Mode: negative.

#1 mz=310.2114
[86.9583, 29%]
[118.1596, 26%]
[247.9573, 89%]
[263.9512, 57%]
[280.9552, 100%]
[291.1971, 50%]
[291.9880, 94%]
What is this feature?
Best ion formula, uncertain: C18H29O4-. What was isolated is the M+1 isotope of that ion. The spectrum may be mixed. Elutes at 4.8 min. Collision energy 30.

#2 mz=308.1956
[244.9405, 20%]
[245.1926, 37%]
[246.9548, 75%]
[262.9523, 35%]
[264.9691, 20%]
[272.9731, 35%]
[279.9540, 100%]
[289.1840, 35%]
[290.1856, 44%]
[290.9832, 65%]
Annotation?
Best ion formula, uncertain: C18H27O4-. What was isolated is the M+1 isotope of that ion. The spectrum may be mixed. Elutes at 4.8 min. Collision energy 30.

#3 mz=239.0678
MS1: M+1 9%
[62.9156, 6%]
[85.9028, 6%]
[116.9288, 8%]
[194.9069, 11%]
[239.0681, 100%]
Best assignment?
Best ion formula, uncertain: C10H11N2O5-. Elutes at 4.8 min. Collision energy 30.

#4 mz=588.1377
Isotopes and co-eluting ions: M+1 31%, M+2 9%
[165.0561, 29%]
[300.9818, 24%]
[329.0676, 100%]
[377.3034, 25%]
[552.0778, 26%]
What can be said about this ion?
Candidate ion formulas, none certain: C19H32N3O14P2- (67% of fragment height). Elutes at 4.8 min. Collision energy 30.

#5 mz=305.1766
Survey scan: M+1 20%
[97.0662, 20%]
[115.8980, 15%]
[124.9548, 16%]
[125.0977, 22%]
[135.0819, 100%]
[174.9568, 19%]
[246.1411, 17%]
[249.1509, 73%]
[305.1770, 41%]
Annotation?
Tentatively the lipid FA 18:5;O2 (C18H26O4, [M-H]-). Elutes at 4.8 min. Collision energy 30.
Assigned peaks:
97.0662: C6H9O-
125.0977: C8H13O- (C10H12O3 lost)
135.0819: C9H11O- (C9H14O3 lost)
249.1509: C15H21O3- (C3H4O lost)
305.1770: C18H25O4- precursor

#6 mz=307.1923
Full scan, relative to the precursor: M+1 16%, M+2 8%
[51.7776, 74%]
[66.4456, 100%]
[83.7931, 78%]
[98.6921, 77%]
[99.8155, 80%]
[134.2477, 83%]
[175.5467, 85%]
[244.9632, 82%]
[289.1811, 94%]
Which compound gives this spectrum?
Composition C18H27O4-; not identified further. A better scan would help confirm this. Some main peaks are unassigned, so the spectrum may be mixed. Elutes at 4.8 min. Collision energy 30.

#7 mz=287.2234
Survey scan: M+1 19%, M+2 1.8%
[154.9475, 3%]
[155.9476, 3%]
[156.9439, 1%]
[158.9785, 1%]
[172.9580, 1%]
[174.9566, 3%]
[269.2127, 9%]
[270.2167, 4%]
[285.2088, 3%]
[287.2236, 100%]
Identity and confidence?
Ion C16H31O4-, likely [M-H]- of C16H32O4; structure open. Elutes at 4.9 min. Collision energy 30.

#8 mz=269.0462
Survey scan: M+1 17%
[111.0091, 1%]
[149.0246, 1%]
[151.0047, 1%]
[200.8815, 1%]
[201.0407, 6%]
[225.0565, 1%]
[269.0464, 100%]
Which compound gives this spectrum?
Ion C15H9O5-, likely [M-H]- of C15H10O5; structure open. Elutes at 4.9 min. Collision energy 30.

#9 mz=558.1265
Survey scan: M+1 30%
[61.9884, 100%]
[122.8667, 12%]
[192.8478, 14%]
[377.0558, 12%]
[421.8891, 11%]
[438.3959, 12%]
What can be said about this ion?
Candidate ion formulas, none certain: C26H24NO13- (49% of fragment height); C18H30N3O13P2- (49% of fragment height). Elutes at 4.9 min. Collision energy 30.

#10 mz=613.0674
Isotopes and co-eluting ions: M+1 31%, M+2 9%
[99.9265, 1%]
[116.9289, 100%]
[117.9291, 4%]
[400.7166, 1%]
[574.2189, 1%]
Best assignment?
Reads as inorganic or metal-containing ion. Elutes at 4.9 min. Collision energy 30.

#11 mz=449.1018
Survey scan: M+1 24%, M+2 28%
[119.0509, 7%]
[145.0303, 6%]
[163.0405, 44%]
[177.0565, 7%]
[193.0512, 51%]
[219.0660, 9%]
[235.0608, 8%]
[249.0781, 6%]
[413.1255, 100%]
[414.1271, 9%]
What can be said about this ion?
Best ion formula, uncertain: C22H22ClO8-. Elutes at 4.9 min. Collision energy 30.
Assigned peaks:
119.0509: C8H7O-
145.0303: C9H5O2-
163.0405: C9H7O3-
177.0565: C10H9O3-
193.0512: C10H9O4-
219.0660: C12H11O4-
235.0608: C12H11O5-
249.0781: C13H13O5-
413.1255: C22H21O8- (HCl lost)

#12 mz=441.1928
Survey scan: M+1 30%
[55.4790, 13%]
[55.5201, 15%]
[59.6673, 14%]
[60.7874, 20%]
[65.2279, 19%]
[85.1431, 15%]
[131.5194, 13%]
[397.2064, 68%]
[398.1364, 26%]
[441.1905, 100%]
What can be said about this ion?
Composition C25H29O7-; not identified further. A better scan would help confirm this. Elutes at 4.9 min. Collision energy 30.

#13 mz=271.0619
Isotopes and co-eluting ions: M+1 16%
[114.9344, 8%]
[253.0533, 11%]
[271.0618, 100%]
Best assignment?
Composition C15H11O5-; not identified further. A better scan would help confirm this. Elutes at 4.9 min. Collision energy 30.

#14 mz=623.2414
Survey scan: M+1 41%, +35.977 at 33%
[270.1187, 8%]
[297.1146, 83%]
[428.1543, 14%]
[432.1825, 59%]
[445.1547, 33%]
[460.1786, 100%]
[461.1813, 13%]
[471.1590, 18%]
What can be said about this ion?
[M-H]- of C36H36N2O8; probably Grossamide or its isomer, COc1cc(C2Oc3c(OC)cc(C=CC(=O)NCCc4ccc(O)cc4)cc3C2C(=O)NCCc2ccc(O)cc2)ccc1O or a near isomer. Elutes at 5.0 min. Collision energy 30.
Assigned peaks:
297.1146: C18H17O4-
428.1543: C29H20N2O2-•
432.1825: C26H26NO5- (C10H9NO3 lost)
445.1547: C26H23NO6-•
460.1786: C27H26NO6- (C9H9NO2 lost)
471.1590: C27H23N2O6- (C9H12O2 lost)

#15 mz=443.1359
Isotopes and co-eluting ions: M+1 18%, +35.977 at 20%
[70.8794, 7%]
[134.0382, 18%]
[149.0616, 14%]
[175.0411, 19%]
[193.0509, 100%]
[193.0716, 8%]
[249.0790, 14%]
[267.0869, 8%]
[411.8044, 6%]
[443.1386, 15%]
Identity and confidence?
[M-H]- of C23H24O9; probably Diferuloyl glycerol, COc1cc(C=CC(=O)OCC(O)COC(=O)C=Cc2ccc(O)c(OC)c2)ccc1O or a near isomer. Likely class: Cinnamic acids and derivatives. Elutes at 5.0 min. Collision energy 30.
Candidates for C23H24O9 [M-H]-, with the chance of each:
Diferuloyl glycerol, COc1cc(C=CC(=O)OCC(O)COC(=O)C=Cc2ccc(O)c(OC)c2)ccc1O 34%
1,2-diferuloyl-glycerol, COc1cc(C=CC(=O)OCC(CO)OC(=O)C=Cc2ccc(O)c(OC)c2)ccc1O 9%
something else 57%
Assigned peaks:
134.0382: C8H6O2-•
149.0616: C9H9O2-
175.0411: C10H7O3-
193.0509: C10H9O4-
193.0716: C7H13O6-
443.1386: C23H23O9- precursor

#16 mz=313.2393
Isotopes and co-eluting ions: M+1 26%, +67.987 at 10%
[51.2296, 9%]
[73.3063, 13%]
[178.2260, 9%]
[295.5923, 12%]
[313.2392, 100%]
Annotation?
Composition C18H33O4-; not identified further. A better scan would help confirm this. Elutes at 5.0 min. Collision energy 30.

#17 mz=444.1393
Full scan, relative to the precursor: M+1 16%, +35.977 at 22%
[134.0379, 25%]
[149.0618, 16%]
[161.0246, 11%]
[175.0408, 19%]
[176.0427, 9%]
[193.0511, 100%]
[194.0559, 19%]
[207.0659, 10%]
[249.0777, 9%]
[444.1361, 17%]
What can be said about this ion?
[M-H]- of C23H24O9; probably Diferuloyl glycerol, COc1cc(C=CC(=O)OCC(O)COC(=O)C=Cc2ccc(O)c(OC)c2)ccc1O or a near isomer. What was isolated is the M+1 isotope of that ion. Elutes at 5.0 min. Collision energy 30.

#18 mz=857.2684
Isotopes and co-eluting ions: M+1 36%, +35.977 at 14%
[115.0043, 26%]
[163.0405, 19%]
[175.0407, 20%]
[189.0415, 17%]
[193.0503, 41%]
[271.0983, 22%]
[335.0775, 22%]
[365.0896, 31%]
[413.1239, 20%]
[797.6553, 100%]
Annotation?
No confident match or formula. Elutes at 5.0 min. Collision energy 30.

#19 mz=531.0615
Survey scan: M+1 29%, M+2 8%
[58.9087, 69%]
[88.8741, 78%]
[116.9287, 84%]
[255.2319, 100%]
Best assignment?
Reads as inorganic or metal-containing ion. Elutes at 5.0 min. Collision energy 30.

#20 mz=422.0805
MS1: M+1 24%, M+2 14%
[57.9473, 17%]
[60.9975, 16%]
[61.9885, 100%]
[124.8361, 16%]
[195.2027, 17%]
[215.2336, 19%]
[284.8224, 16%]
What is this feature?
Candidate ion formulas, none certain: C19H15F3N3O3S- (40% of fragment height). Elutes at 5.1 min. Collision energy 30.

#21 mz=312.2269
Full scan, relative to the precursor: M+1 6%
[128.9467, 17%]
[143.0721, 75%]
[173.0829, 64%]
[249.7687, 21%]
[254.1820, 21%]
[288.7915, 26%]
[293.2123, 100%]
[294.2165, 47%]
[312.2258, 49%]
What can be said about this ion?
Best ion formula, uncertain: C18H31O4-. What was isolated is the M+1 isotope of that ion. Elutes at 5.1 min. Collision energy 30.

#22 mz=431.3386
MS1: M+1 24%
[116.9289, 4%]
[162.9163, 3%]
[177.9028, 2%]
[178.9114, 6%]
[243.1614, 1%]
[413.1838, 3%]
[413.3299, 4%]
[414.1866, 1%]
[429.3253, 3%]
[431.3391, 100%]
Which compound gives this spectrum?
Best ion formula, uncertain: C24H47O6-. Elutes at 5.1 min. Collision energy 30.

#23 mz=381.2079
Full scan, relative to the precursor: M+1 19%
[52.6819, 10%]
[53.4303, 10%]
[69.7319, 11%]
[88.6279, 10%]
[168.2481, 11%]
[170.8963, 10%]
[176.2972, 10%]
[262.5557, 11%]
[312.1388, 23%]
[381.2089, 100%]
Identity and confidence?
Best ion formula, uncertain: C24H29O4-. Possibly formed in the source. Elutes at 5.1 min. Collision energy 30.

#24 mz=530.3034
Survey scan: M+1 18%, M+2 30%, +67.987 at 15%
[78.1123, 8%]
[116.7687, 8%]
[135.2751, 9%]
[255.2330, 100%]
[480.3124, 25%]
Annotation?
Likely the lipid LPC 16:0 (C24H50NO7P, [M+Cl]-). Elutes at 5.2 min. Collision energy 30.
Assigned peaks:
255.2330: C16H31O2-

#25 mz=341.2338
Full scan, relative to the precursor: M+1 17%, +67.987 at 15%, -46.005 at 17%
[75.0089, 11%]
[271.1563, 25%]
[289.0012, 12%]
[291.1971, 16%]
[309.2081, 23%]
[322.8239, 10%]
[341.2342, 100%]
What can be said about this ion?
Best ion formula, uncertain: C19H33O5-. Elutes at 5.2 min. Collision energy 30.
Assigned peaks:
75.0089: C2H3O3-
271.1563: C14H23O5- (C5H10 lost)
291.1971: C18H27O3- (CH6O2 lost)
309.2081: C18H29O4- (CH4O lost)
341.2342: C19H33O5- precursor

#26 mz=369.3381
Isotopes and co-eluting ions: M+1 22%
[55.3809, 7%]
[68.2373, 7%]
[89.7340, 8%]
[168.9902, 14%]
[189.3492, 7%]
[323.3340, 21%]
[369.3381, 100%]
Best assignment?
Composition C23H45O3-; not identified further. A better scan would help confirm this. Elutes at 5.2 min. Collision energy 30.

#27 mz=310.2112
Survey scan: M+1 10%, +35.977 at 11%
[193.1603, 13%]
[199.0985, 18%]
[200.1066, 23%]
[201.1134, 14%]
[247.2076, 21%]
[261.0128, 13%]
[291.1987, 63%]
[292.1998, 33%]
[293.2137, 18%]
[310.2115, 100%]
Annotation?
Composition C18H29O4-; not identified further. What was isolated is the M+1 isotope of that ion. Elutes at 5.3 min. Collision energy 30.

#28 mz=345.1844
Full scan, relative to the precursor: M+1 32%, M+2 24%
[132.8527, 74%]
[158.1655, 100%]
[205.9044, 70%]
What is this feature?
Best ion formula, uncertain: C18H30ClO4-. Another ion of the same compound would help confirm this. Some main peaks are unassigned, so the spectrum may be mixed. Elutes at 5.3 min. Collision energy 30.

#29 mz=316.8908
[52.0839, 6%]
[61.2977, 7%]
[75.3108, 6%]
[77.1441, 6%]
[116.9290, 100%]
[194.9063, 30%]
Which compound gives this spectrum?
Reads as inorganic or metal-containing ion. Elutes at 5.3 min. Collision energy 30.

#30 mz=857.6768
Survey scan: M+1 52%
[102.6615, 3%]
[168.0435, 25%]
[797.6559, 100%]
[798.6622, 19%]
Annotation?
Ion C48H94N2O8P-, likely [M+HCOO]- of C47H93N2O6P; structure open. Elutes at 5.3 min. Collision energy 30.
Assigned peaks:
168.0435: C4H11NO4P-
797.6559: C46H90N2O6P- (C2H4O2 lost)

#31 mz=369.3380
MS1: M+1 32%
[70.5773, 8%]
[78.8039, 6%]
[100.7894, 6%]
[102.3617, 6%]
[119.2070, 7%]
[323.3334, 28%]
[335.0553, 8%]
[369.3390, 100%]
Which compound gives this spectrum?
Composition C23H45O3-; not identified further. A better scan would help confirm this. Elutes at 5.3 min. Collision energy 30.

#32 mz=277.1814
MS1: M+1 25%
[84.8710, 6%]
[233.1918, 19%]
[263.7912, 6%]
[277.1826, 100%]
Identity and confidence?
Ion C17H25O3-, likely [M-H]- of C17H26O3; structure open. Elutes at 5.3 min. Collision energy 30.
Candidates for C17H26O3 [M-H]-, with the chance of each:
CC1(C)CCCC2(C)C1CCC1(C)OC(=O)C(=CO)C12 6%
CC1CCC(C(C)C)C(C2(C(=O)O)CC=CC=C2O)C1 4%
something else 90%
Assigned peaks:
233.1918: C16H25O- (CO2 lost)
277.1826: C17H25O3- precursor

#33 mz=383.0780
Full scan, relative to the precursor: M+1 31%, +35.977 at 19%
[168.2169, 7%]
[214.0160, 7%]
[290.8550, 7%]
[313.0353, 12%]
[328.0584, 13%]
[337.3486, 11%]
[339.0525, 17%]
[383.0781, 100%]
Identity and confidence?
Best ion formula, uncertain: C20H15O8-. Elutes at 5.4 min. Collision energy 30.

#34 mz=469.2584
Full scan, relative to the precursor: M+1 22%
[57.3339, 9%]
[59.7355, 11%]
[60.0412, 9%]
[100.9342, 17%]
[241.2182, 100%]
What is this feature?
Likely the lipid LPG 15:0 (C21H43O9P, [M-H]-). Elutes at 5.4 min. Collision energy 30.
Assigned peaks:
241.2182: C15H29O2-

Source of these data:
Acquired on: Thermo Orbitrap Exploris 120
Treatment: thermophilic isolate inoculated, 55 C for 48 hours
Group: thermophile
Method: negative ion mode
Strain: isolate CR2
Material: sterilized milk culture
Sample: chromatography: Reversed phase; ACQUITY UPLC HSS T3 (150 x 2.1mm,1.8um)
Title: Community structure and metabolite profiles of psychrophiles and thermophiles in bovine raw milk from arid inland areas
